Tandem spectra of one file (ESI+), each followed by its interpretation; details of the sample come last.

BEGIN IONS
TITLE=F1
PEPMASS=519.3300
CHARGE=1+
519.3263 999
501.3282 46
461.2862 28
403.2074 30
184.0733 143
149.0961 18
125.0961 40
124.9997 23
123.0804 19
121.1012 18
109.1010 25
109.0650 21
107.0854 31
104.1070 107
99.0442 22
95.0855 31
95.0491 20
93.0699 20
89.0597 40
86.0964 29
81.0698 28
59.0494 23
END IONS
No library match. Formula: undetermined. Low-mass fragments fit 149.0961 C10H13O+, 125.0961 C8H13O+, 123.0804 C8H11O+, 121.1012 C9H13+, 109.1010 C8H13+, 109.0650 C7H9O+, 107.0854 C8H11+, 104.1070 C5H14NO+, 99.0442 C5H7O2+, 95.0855 C7H11+, 95.0491 C6H7O+, 93.0699 C7H9+, 89.0597 C4H9O2+, 86.0964 C5H12N+, 81.0698 C6H9+, 59.0494 C3H7O+. Retention 5.3 min.

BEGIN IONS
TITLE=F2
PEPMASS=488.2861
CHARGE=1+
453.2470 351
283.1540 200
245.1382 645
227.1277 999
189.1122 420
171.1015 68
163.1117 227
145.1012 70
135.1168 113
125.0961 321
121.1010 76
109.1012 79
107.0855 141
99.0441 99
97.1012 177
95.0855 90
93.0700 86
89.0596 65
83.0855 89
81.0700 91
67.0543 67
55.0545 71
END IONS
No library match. Formula candidates: C24H42NO9+ 0.40. Low-mass fragments fit 171.1015 C9H15O3+, 163.1117 C11H15O+, 145.1012 C11H13+, 135.1168 C10H15+, 125.0961 C8H13O+, 121.1010 C9H13+, 109.1012 C8H13+, 107.0855 C8H11+, 99.0441 C5H7O2+, 97.1012 C7H13+, 95.0855 C7H11+, 93.0700 C7H9+, 89.0596 C4H9O2+, 83.0855 C6H11+, 81.0700 C6H9+, 67.0543 C5H7+, 55.0545 C4H7+. Retention 5.2 min.

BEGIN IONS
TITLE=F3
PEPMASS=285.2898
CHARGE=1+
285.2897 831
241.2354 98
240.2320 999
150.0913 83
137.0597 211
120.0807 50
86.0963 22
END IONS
[M+H]+ of C17H36N2O; probably N-[3-(Dimethylamino)propyl]dodecanamide, CCCCCCCCCCCC(=O)NCCCN(C)C or a near isomer. Confidence 0.76. Retention 5.2 min.
Chance of each structure for C17H36N2O [M+H]+: N-[3-(Dimethylamino)propyl]dodecanamide, CCCCCCCCCCCC(=O)NCCCN(C)C (76%); something else (24%)
Peak assignments: 240.2320: C15H30NO+ (C2H7N lost); 285.2897: C17H37N2O+ (precursor)

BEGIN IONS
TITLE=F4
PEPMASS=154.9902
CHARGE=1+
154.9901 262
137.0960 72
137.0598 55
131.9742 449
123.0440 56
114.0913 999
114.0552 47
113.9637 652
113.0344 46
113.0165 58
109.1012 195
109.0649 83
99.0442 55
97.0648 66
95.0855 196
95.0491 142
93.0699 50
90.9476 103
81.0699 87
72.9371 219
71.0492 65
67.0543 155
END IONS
Likely iron adduct ion: FeC4H7N2O+. A better scan would help confirm this. Confidence 0.94. Retention 5.3 min.

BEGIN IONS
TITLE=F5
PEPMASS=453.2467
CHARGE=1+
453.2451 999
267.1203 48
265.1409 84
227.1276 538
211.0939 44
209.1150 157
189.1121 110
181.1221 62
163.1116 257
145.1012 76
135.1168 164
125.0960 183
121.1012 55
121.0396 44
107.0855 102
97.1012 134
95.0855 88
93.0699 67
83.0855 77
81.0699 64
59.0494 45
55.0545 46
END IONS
Possibly a dimer of the ion at 227.1276. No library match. Formula: undetermined. Low-mass fragments fit 163.1116 C11H15O+, 145.1012 C11H13+, 135.1168 C10H15+, 125.0960 C8H13O+, 121.1012 C9H13+, 107.0855 C8H11+, 97.1012 C7H13+, 95.0855 C7H11+, 93.0699 C7H9+, 83.0855 C6H11+, 81.0699 C6H9+, 59.0494 C3H7O+, 55.0545 C4H7+. Retention 5.2 min.

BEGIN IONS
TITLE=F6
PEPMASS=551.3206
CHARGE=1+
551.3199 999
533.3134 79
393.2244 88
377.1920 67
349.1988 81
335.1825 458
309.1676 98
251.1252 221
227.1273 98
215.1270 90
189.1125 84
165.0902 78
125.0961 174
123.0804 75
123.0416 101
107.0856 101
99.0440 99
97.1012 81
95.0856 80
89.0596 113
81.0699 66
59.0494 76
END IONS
Best ion formula, uncertain: C28H48NaO9+. A better scan would help confirm this. Confidence 0.73. Retention 5.1 min.
Peak assignments: 59.0494: C3H7O+; 81.0699: C6H9+; 89.0596: C4H9O2+; 95.0856: C7H11+; 97.1012: C7H13+; 99.0440: C5H7O2+; 107.0856: C8H11+; 123.0416: C5H8NaO2+; 123.0804: C8H11O+; 125.0961: C8H13O+; 165.0902: C10H13O2+; 189.1125: C9H17O4+; 215.1270: C11H19O4+; 227.1273: C12H19O4+; 251.1252: C12H20NaO4+; 309.1676: C15H26NaO5+; 335.1825: C17H28NaO5+; 349.1988: C18H30NaO5+; 377.1920: C19H30NaO6+; 393.2244: C20H34NaO6+; 551.3199: C28H48NaO9+ (precursor)

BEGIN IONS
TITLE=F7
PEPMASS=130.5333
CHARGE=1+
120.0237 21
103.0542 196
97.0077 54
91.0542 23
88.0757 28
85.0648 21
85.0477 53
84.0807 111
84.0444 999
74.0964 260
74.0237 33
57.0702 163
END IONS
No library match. Formula: undetermined. Retention 5.1 min.

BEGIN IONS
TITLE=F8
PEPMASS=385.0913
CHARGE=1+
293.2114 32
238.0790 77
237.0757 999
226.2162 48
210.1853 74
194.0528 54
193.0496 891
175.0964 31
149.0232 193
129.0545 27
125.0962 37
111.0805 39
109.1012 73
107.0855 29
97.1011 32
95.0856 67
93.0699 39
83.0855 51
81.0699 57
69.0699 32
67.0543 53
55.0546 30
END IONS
Best ion formula, uncertain: C20H17O8+. Confidence 0.87. Retention 5.2 min.
Peak assignments: 67.0543: C5H7+; 81.0699: C6H9+; 149.0232: C8H5O3+; 193.0496: C10H9O4+; 237.0757: C12H13O5+

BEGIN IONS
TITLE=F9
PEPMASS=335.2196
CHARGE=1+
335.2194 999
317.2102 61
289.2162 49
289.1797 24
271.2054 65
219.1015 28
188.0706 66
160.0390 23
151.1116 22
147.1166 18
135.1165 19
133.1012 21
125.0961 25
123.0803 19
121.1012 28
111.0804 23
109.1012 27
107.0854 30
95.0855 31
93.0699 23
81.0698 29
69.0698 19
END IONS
Best ion formula, uncertain: C18H32NaO4+. A better scan would help confirm this. Confidence 0.76. Retention 5.2 min.
Peak assignments: 69.0698: C5H9+; 81.0698: C6H9+; 93.0699: C7H9+; 95.0855: C7H11+; 107.0854: C8H11+; 109.1012: C8H13+; 111.0804: C7H11O+; 121.1012: C9H13+; 123.0803: C8H11O+; 125.0961: C8H13O+; 133.1012: C10H13+; 135.1165: C10H15+; 147.1166: C11H15+; 151.1116: C10H15O+; 335.2194: C18H32NaO4+ (precursor)

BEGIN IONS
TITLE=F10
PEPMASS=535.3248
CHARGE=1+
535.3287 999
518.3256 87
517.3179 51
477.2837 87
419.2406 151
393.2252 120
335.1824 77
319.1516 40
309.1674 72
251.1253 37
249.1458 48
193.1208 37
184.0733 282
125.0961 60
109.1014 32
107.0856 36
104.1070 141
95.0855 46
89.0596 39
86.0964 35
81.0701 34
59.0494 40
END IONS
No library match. Formula: undetermined. Low-mass fragments fit 125.0961 C8H13O+, 109.1014 C8H13+, 107.0856 C8H11+, 104.1070 C5H14NO+, 95.0855 C7H11+, 89.0596 C4H9O2+, 86.0964 C5H12N+, 81.0701 C6H9+, 59.0494 C3H7O+. Retention 5.2 min.

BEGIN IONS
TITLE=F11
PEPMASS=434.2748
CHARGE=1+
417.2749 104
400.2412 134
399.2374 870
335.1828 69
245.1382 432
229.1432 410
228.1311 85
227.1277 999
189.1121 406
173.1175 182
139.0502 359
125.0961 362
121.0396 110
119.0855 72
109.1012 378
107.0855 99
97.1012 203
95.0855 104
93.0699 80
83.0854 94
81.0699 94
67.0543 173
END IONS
Ion C21H40NO8+, likely [M+NH4]+ of C21H36O8; structure open. Confidence 0.97. Retention 5.2 min.
Peak assignments: 67.0543: C5H7+; 81.0699: C6H9+; 83.0854: C6H11+; 93.0699: C7H9+; 95.0855: C7H11+; 97.1012: C7H13+; 107.0855: C8H11+; 109.1012: C8H13+; 119.0855: C9H11+; 125.0961: C8H13O+; 173.1175: C9H17O3+; 189.1121: C9H17O4+; 227.1277: C12H19O4+; 229.1432: C12H21O4+; 245.1382: C12H21O5+; 399.2374: C21H35O7+ (H2O + NH3 lost)

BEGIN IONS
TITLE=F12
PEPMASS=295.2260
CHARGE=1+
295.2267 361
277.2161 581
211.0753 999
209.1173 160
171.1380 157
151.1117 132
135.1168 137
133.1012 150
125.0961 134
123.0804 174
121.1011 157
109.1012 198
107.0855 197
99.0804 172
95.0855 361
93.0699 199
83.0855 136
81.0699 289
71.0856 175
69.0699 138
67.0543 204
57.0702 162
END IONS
Ion C18H31O3+, likely [M+H]+ of C18H30O3; structure open. Confidence 0.93. Retention 5.1 min.
Peak assignments: 57.0702: C4H9+; 67.0543: C5H7+; 69.0699: C5H9+; 71.0856: C5H11+; 81.0699: C6H9+; 83.0855: C6H11+; 93.0699: C7H9+; 95.0855: C7H11+; 99.0804: C6H11O+; 107.0855: C8H11+; 109.1012: C8H13+; 121.1011: C9H13+; 123.0804: C8H11O+; 125.0961: C8H13O+; 133.1012: C10H13+; 135.1168: C10H15+; 151.1117: C10H15O+; 171.1380: C10H19O2+; 209.1173: C12H17O3+ (C6H14 lost); 277.2161: C18H29O2+ (H2O lost); 295.2267: C18H31O3+ (precursor)

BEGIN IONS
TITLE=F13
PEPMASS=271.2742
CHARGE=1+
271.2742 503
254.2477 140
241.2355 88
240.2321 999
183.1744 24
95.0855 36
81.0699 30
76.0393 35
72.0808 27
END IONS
Tentatively N-[3-(methylamino)propyl]dodecanamide, CCCCCCCCCCCC(=O)NCCCNC or a related isomer (C16H34N2O, [M+H]+). Confidence 0.66. Retention 5.2 min.
Chance of each structure for C16H34N2O [M+H]+: N-[3-(methylamino)propyl]dodecanamide, CCCCCCCCCCCC(=O)NCCCNC (66%); something else (34%)
Peak assignments: 240.2321: C15H30NO+ (CH5N lost); 254.2477: C16H32NO+ (NH3 lost); 271.2742: C16H35N2O+ (precursor)

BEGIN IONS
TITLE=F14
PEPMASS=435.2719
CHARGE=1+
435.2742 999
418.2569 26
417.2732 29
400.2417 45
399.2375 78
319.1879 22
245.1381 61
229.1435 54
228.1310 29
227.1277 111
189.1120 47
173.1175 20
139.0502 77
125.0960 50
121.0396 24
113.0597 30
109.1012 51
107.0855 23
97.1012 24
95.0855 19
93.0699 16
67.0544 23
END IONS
Best ion formula, uncertain: C25H39O6+. A better scan would help confirm this. Confidence 0.56. Retention 5.1 min.
Peak assignments: 67.0544: C5H7+; 93.0699: C7H9+; 95.0855: C7H11+; 97.1012: C7H13+; 107.0855: C8H11+; 109.1012: C8H13+; 113.0597: C6H9O2+; 125.0960: C8H13O+; 173.1175: C9H17O3+; 189.1120: C9H17O4+; 227.1277: C12H19O4+; 229.1435: C12H21O4+; 245.1381: C12H21O5+; 435.2742: C25H39O6+ (precursor)

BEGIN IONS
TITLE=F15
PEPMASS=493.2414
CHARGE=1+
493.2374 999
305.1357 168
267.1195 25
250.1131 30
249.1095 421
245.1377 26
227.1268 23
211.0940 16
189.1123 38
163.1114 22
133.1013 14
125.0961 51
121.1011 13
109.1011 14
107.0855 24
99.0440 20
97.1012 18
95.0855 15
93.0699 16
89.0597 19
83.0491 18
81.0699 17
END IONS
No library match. Formula candidates: C24H38NaO9+ 0.08. Low-mass fragments fit 163.1114 C11H15O+, 125.0961 C8H13O+, 107.0855 C8H11+. Retention 5.2 min.

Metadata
Source given for the study: built environment
Mass spectrometer: Q Exactive
Setting: teaching building
Method: C18 positive ESI Q Exactive Plus
Surface location: stair_handrail
Material: metal surface swab
Extract: 50% ethanol
Data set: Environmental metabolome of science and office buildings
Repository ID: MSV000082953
